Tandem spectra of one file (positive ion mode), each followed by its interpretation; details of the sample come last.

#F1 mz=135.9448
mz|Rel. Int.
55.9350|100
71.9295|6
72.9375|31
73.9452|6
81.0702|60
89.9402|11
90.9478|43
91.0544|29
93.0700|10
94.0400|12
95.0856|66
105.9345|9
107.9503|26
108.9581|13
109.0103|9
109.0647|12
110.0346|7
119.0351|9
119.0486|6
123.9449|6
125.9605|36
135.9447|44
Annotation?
Reads as inorganic or metal-containing ion. Estimated probability 0.80. The spectrum may be mixed. Eluted at 7.4 min. CE 30.

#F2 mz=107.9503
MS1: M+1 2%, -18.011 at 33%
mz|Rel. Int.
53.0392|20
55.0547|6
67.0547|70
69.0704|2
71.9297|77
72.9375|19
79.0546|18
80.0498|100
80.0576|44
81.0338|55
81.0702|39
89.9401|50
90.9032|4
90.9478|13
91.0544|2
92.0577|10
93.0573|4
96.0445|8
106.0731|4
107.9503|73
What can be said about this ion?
Precursor loses H2O to 89.9401, 2 H2O to 71.9297. Eluted at 7.4 min. CE 30.

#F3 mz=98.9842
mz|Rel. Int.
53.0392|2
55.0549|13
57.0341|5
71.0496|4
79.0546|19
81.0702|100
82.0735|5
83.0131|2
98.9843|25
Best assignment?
Unknown. The spectrum may be mixed. Eluted at 7.4 min. CE 30.

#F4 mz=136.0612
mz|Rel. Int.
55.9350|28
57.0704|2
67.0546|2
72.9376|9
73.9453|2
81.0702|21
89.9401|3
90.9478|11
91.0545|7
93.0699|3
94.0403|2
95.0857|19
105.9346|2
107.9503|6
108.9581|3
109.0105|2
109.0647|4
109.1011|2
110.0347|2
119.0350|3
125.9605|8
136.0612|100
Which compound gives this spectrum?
Ion formula probably C5H6N5+. The spectrum may be mixed. Eluted at 7.4 min. CE 30.

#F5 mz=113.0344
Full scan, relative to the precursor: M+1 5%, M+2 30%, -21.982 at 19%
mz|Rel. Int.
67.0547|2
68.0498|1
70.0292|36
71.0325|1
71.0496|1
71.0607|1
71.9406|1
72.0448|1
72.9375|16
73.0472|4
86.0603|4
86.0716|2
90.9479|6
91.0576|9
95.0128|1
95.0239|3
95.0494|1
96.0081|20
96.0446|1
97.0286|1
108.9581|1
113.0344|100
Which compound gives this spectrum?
[M+H]+ of C4H4N2O2; best candidate, uncertain: Uracil, O=c1cc[nH]c(=O)[nH]1. Likely class: Diazines. Estimated probability 0.54. Eluted at 7.4 min. CE 30.
Peak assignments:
70.0292 C3H4NO+
95.0239 C4H3N2O+
96.0081 C4H2NO2+
113.0344 C4H5N2O2+ (precursor)
Possible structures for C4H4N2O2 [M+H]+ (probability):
Uracil, O=c1cc[nH]c(=O)[nH]1: 54%
other: 46%

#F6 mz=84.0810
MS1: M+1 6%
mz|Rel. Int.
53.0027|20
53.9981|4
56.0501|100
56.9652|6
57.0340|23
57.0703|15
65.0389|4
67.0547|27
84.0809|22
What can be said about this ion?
Ion C5H10N+, likely [M+H]+ of C5H9N; structure open. Estimated probability 0.72. Eluted at 7.4 min. CE 30.
Peak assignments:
56.0501 C3H6N+
57.0703 C4H9+
67.0547 C5H7+
84.0809 C5H10N+ (precursor)
Possible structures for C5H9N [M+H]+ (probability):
Pentanenitrile, CCCCC#N: 31%
2-methyl-3-methylideneazetidine, C=C1CNC1C: 4%
other: 65%

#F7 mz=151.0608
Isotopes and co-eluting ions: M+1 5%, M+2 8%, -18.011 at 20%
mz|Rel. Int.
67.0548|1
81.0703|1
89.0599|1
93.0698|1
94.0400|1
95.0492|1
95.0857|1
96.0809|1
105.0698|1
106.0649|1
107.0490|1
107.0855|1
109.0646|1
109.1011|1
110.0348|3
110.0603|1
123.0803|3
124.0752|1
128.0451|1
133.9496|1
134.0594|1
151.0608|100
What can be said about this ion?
Ion formula probably C6H7N4O+. Eluted at 7.4 min. CE 30.

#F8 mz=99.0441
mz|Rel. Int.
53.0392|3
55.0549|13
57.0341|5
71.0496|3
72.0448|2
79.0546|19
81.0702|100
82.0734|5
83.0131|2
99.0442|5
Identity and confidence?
Ion C5H7O2+, likely [M+H]+ of C5H6O2; structure open. Some main peaks are unassigned, so the spectrum may be mixed. The spectrum may be mixed. Eluted at 7.4 min. CE 30.

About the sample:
Organism or sample type: Homo sapiens
Genotype: SIRT3 knockdown (shSIRT3)
Method: positive mode, HSS T3 reversed phase
Time: 72 h pyruvate deprivation
Treatment: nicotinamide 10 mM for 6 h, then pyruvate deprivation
Strain: RKO
Material: colorectal cancer cells
Dataset: SIRT3 induces cell senescence via regulating deacetylation of SLC25A13 in colorectal cancer
Accession: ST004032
